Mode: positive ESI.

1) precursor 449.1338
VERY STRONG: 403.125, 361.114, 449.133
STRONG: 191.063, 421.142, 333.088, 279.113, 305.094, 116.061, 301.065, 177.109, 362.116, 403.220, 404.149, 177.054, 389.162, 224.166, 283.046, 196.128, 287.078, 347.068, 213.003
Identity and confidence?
No formula scored well. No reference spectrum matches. RT = 4.1 min

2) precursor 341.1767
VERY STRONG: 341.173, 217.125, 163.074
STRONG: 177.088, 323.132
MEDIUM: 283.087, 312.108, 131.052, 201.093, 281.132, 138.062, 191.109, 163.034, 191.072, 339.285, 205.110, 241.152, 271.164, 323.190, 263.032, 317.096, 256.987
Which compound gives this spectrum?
Tentative composition C21H25O4+. Possibly formed in the source. Much of the strong signal is not assigned to this ion. RT = 3.8 min

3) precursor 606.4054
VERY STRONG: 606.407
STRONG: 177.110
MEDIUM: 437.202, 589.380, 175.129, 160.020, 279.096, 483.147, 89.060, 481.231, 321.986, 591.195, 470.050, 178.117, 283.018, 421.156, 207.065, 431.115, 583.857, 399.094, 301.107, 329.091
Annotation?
Mass differences fit NH3 to 589.380. By mass alone: 89.060 C4H9O2+. No formula scored well. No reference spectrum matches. RT = 3.8 min

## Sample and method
Source: Homo sapiens
Mass spectrometer: maXis
Preparation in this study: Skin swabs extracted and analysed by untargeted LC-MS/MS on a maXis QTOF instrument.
Clinical group: psoriasis
Material: skin swab
Title: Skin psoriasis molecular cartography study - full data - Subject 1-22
